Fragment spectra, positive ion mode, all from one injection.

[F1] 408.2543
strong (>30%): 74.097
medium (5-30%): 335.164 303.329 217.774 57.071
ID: Formula candidates: C26H34NO3+ (score 0.24, explains 39%). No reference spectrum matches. RT = 11.8 min

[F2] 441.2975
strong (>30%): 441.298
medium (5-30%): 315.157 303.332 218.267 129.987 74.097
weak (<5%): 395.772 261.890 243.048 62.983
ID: Ion formula probably C26H42NaO4+. RT = 11.8 min

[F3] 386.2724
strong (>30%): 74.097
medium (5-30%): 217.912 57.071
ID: Formula candidates: C21H40NO3S+ (score 0.61, explains 43%). The first would be C21H39NO3S as [M+H]+. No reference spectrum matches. RT = 11.9 min

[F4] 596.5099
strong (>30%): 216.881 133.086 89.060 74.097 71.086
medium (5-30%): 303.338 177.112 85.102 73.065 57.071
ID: Ion formula probably C32H70NO8+. Likely class: Organooxygen compounds. Confidence 0.86. RT = 11.9 min

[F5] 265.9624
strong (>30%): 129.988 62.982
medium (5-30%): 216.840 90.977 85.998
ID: Reads as inorganic or metal-containing ion. Confidence 0.80. RT = 11.9 min

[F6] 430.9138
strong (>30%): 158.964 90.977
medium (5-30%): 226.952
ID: Probably not a sample metabolite as such: salt cluster ion, C6H6O12Na7+. Confidence 0.84. RT = 12.1 min

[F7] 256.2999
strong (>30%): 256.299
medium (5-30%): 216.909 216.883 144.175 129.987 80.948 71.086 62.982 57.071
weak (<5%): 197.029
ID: Composition C17H38N+; not identified further. This scan alone may not settle the call. RT = 12.1 min

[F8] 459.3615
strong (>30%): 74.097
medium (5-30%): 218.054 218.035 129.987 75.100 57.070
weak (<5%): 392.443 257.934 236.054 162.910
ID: Formula candidates: C25H51N2O3S+ (score 0.12, explains 44%). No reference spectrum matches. RT = 12.1 min

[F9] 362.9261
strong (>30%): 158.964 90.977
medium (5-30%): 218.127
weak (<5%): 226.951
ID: Probably not a sample metabolite as such: salt cluster ion, C5H5O10Na6+. Confidence 0.94. RT = 12.1 min

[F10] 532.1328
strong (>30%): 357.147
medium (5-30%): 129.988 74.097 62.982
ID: Formula candidates: C18H30NO15S+ (score 0.09, explains 88%). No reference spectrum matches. RT = 12.2 min

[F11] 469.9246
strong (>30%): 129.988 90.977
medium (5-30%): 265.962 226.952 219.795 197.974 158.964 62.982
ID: Reads as inorganic or metal-containing ion. Confidence 0.80. RT = 12.2 min

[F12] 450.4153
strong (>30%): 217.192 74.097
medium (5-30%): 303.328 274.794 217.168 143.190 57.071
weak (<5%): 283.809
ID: Formula: undetermined. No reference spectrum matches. RT = 12.3 min

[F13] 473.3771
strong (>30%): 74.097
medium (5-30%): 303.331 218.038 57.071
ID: Formula candidates: C26H53N2O3S+ (score 0.11, explains 34%). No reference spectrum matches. RT = 12.3 min

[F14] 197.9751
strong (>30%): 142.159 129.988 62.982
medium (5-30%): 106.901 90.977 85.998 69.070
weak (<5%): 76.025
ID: Formula: undetermined. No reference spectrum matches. RT = 12.3 min

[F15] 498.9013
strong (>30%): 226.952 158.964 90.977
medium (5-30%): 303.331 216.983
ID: Probably not a sample metabolite as such: salt cluster ion, C7H3O10F6Na6+. Confidence 0.96. RT = 12.3 min

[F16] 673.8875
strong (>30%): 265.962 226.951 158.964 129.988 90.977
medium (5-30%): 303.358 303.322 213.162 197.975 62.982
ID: Reads as inorganic or metal-containing ion. Confidence 0.80. RT = 12.5 min

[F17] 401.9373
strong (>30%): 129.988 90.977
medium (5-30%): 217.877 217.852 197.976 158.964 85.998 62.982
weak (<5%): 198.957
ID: Reads as inorganic or metal-containing ion. Confidence 0.80. RT = 12.5 min

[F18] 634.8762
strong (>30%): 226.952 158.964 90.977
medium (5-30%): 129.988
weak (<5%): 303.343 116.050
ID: Reads as inorganic or metal-containing ion. Confidence 0.80. RT = 12.5 min

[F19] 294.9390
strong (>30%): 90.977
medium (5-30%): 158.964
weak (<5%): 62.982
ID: Reads as inorganic or metal-containing ion. Confidence 0.80. RT = 12.5 min

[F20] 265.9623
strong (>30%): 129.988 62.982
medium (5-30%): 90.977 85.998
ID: Reads as inorganic or metal-containing ion. Confidence 0.80. RT = 12.6 min

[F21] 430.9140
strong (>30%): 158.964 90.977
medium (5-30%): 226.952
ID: Probably not a sample metabolite as such: salt cluster ion, C6H6O12Na7+. Confidence 0.84. RT = 12.6 min

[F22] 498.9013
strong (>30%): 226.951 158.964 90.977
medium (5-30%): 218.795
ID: Probably not a sample metabolite as such: salt cluster ion, C7H3O10F6Na6+. Confidence 0.96. RT = 12.7 min

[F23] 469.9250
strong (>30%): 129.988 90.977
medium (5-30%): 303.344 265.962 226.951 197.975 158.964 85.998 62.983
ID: Reads as inorganic or metal-containing ion. Confidence 0.80. RT = 12.8 min

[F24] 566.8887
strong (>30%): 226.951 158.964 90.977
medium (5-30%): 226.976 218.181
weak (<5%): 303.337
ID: Reads as inorganic or metal-containing ion. Confidence 0.80. RT = 12.8 min

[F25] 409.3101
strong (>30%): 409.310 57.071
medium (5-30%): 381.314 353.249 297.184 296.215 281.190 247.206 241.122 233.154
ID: Precursor loses C4H8 to 353.249. Ion C28H41O2+, likely [M+H]+ of C28H40O2; structure open. Confidence 0.80. RT = 12.8 min.
Chance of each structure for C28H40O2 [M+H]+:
  CC(C)(C)C1=CC(=C2C=C(C(C)(C)C)C(=O)C(C(C)(C)C)=C2)C=C(C(C)(C)C)C1=O: 0.48
  CC(C)(C)C1=CC(=C2C=C(C(C)(C)C)C=C(C(C)(C)C)C2=O)C(=O)C(C(C)(C)C)=C1: 0.08
  CC(C)(C)C1=CC(=O)C=C(C(C)(C)C)C1=C1C(C(C)(C)C)=CC(=O)C=C1C(C)(C)C: 0.05
  CC(C)(C)C1=CC(=C2C=C(C(C)(C)C)C(=O)C(C(C)(C)C)=C2)C(=O)C(C(C)(C)C)=C1: 0.05
  CC(C)CC1=CC(=C2C=C(C(C)(C)C)C(=O)C(C(C)(C)C)=C2)C=C(CC(C)C)C1=O: 0.04
  none of these: 0.30

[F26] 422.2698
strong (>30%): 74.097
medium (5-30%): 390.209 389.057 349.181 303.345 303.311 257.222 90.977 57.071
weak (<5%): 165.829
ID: Formula candidates: C27H36NO3+ (score 0.36, explains 42%). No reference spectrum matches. RT = 12.8 min

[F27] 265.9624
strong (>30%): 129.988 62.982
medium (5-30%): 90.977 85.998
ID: Reads as inorganic or metal-containing ion. Confidence 0.80. RT = 12.9 min

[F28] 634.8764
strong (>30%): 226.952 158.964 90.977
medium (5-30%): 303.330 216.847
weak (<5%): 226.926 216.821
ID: Reads as inorganic or metal-containing ion. Confidence 0.80. RT = 13.0 min

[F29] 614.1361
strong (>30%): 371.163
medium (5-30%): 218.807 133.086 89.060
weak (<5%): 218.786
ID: Formula: undetermined. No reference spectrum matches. RT = 13.0 min

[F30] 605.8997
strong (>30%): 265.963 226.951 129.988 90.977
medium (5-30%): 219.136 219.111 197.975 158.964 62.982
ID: Reads as inorganic or metal-containing ion. Confidence 0.80. RT = 13.1 min

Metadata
MS platform: Q Exactive HF
Run type: blank
Data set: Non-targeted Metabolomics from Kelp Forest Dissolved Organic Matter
